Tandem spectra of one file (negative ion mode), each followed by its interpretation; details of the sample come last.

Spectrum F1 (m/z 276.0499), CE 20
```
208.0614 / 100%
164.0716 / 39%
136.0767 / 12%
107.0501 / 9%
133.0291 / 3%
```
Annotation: Candidate ion formulas, none certain: C13H10NO6- (89% of fragment height); C14H11FNO2S- (89% of fragment height). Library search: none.

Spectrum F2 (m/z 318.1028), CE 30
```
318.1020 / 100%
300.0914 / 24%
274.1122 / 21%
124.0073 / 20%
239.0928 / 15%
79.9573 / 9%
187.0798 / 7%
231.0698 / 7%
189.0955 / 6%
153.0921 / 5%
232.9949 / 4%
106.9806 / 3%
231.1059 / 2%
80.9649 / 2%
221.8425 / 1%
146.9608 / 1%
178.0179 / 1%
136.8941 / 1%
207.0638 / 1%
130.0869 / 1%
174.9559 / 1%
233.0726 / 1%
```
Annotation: Tentative composition C13H20NO6S-. Confidence 0.65.
Assigned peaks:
  80.9649 HO3S-
  106.9806 C2H3O3S-
  124.0073 C2H6NO3S-
  130.0869 C6H12NO2-
  153.0921 C9H13O2-
  178.0179 C5H8NO4S-
  187.0798 C9H15O2S-
  189.0955 C9H17O2S-
  231.0698 C10H15O4S- (C3H5NO2 lost)
  231.1059 C11H19O3S- (C2HNO3 lost)
  239.0928 C12H15O5- (CH5NOS lost)
  274.1122 C12H20NO4S- (CO2 lost)
  300.0914 C13H18NO5S- (H2O lost)
  318.1020 precursor

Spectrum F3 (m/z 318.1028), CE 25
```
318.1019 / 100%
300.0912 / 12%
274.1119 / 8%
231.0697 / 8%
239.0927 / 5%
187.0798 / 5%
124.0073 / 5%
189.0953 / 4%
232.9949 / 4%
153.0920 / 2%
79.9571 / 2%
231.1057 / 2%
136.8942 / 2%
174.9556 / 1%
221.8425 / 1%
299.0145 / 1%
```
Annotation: Tentative composition C13H20NO6S-. Confidence 0.65.
Assigned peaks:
  124.0073 C2H6NO3S-
  153.0920 C9H13O2-
  187.0798 C9H15O2S-
  189.0953 C9H17O2S-
  231.0697 C10H15O4S- (C3H5NO2 lost)
  231.1057 C11H19O3S- (C2HNO3 lost)
  239.0927 C12H15O5- (CH5NOS lost)
  274.1119 C12H20NO4S- (CO2 lost)
  300.0912 C13H18NO5S- (H2O lost)
  318.1019 precursor

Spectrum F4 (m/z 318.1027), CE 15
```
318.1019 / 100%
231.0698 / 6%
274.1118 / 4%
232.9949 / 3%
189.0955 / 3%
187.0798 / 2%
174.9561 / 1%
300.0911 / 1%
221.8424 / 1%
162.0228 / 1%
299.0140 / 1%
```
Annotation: Tentative composition C13H20NO6S-. Confidence 0.65.
Assigned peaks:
  162.0228 C5H8NO3S-
  187.0798 C9H15O2S-
  189.0955 C9H17O2S-
  231.0698 C10H15O4S- (C3H5NO2 lost)
  274.1118 C12H20NO4S- (CO2 lost)
  300.0911 C13H18NO5S- (H2O lost)
  318.1019 precursor

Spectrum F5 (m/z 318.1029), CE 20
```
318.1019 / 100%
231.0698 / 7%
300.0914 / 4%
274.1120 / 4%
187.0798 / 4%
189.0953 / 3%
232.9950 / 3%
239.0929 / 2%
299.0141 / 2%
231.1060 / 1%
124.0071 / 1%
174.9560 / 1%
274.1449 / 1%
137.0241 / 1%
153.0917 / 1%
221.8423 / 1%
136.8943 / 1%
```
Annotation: Tentative composition C13H20NO6S-. Confidence 0.65.
Assigned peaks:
  124.0071 C2H6NO3S-
  137.0241 C7H5O3-
  153.0917 C9H13O2-
  187.0798 C9H15O2S-
  189.0953 C9H17O2S-
  231.0698 C10H15O4S- (C3H5NO2 lost)
  231.1060 C11H19O3S- (C2HNO3 lost)
  239.0929 C12H15O5- (CH5NOS lost)
  274.1120 C12H20NO4S- (CO2 lost)
  300.0914 C13H18NO5S- (H2O lost)
  318.1019 precursor

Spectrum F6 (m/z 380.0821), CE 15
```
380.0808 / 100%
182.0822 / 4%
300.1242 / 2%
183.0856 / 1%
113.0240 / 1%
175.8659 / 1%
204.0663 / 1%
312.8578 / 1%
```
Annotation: Mass differences fit SO3 to 300.1242. Candidate ion formulas, none certain: C17H18NO7S- (80% of fragment height). The first would be C17H19NO7S as [M-H]-. Under C17H18NO7S-: fragments: 300.1242 C17H18NO4-, 204.0663 C11H10NO3-, 182.0822 C9H12NO3-, 113.0240 C5H5O3-. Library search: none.

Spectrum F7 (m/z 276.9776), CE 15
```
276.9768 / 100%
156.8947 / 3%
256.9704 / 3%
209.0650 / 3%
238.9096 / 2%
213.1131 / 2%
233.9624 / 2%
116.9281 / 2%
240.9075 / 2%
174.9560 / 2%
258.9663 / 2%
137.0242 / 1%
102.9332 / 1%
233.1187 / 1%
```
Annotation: Likely inorganic or metal-containing ion. Confidence 0.80.

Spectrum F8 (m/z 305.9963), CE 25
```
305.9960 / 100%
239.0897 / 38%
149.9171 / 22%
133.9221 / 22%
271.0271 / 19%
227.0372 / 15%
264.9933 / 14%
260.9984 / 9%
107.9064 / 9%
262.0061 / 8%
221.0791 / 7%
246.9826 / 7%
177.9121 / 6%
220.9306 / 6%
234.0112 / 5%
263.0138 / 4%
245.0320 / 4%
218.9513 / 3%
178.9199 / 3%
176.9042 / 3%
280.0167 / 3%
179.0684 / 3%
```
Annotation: Probably not a sample metabolite as such: iron adduct ion, FeC10H15O5Cl-. Confidence 0.58.

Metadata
Species named by the depositors: Homo sapiens
Project: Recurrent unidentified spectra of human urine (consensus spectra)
